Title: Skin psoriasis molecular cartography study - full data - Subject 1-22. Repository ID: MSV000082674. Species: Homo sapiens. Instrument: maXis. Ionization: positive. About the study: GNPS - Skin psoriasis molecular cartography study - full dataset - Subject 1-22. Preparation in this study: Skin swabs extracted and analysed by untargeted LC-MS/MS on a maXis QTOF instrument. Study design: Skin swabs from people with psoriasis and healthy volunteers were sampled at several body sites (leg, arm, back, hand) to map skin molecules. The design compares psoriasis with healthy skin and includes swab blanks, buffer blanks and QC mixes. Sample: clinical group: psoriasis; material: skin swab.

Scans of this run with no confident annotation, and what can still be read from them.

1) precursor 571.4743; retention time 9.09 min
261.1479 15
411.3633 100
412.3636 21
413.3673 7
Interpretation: Ion formula probably C37H63O4+. This scan alone may not settle the call.

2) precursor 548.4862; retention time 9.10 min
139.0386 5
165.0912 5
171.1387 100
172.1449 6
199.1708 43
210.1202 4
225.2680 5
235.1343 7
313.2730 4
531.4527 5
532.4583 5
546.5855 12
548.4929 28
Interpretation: Formula candidates: C31H66NO6+ (score 0.34, explains 65%).

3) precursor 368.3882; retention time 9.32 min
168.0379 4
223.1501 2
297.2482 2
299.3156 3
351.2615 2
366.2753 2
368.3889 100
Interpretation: Ion formula probably C24H50NO+.

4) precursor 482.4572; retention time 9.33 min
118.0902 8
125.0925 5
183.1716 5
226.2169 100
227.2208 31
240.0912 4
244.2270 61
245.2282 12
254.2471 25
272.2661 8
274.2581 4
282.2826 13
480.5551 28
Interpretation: Ion formula probably C30H60NO3+. The call may need more than this one scan.
Possible structures for C30H59NO3 [M+H]+ (probability): CCCCCCCCCCCCCCCC(=O)OCCNC(=O)CCCCCCCCCCC (in silico) (10%) | other (90%)

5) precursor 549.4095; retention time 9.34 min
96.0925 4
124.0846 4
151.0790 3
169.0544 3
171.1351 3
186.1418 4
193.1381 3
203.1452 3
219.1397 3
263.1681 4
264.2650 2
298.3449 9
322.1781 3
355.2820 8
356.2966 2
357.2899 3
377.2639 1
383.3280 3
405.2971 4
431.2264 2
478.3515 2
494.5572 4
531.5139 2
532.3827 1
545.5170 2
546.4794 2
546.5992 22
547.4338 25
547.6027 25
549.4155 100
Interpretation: Ion formula probably C31H58NaO6+. This scan alone may not settle the call.

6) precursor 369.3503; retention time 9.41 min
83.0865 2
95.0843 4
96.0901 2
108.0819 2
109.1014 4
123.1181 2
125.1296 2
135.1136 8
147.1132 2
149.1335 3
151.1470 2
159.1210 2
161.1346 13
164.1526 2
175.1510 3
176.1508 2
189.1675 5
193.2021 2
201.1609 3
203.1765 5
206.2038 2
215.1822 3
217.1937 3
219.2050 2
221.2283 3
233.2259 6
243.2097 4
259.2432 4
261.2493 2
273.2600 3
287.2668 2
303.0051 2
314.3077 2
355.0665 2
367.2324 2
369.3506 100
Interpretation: Main product ions: 259.2432 C19H31+, 233.2259 C17H29+. The ion is C27H45+.

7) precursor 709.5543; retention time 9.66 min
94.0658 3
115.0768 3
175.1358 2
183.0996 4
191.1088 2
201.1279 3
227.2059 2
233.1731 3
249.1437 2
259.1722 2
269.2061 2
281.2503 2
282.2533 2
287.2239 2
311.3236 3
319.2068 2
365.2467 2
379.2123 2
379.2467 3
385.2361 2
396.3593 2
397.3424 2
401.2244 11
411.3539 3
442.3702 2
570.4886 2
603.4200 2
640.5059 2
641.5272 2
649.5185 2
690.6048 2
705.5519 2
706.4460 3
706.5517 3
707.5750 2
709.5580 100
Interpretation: By mass alone: 115.0768 C6H11O2+, 94.0658 C6H8N+.

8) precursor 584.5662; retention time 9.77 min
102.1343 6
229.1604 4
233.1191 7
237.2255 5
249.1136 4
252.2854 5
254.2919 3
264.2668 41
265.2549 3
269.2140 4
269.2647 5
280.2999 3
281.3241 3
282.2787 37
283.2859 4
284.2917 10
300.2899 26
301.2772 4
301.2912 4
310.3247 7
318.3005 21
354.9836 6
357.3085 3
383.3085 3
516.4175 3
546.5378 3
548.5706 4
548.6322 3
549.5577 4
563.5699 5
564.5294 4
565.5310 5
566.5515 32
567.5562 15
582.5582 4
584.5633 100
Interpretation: Main product ions: 566.5515 C36H72NO3+, 282.2787 C18H36NO+. The ion is C36H74NO4+.

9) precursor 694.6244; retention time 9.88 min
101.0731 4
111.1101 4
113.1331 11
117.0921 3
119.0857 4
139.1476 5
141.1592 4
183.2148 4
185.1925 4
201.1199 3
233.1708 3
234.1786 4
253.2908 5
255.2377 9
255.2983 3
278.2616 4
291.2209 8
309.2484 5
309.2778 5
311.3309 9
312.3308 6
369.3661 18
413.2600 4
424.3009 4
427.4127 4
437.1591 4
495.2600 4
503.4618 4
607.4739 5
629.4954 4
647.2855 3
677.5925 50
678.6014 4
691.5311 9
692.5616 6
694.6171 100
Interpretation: By mass alone: 139.1476 C10H19+, 119.0857 C9H11+, 117.0921 C6H13O2+, 113.1331 C8H17+. Formula candidates: C43H85NO3P+ (score 0.11, explains 68%).

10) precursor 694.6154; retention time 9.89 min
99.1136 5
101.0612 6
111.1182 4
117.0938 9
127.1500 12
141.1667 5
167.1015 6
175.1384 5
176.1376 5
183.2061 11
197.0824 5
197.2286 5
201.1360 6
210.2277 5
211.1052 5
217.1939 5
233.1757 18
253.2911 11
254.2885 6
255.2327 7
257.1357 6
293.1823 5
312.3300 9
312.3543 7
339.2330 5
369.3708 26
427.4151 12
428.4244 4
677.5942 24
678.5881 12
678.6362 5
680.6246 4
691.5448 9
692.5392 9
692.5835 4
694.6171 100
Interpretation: Losses from the precursor: NH3 to 677.5942. By mass alone: 111.1182 C8H15+.
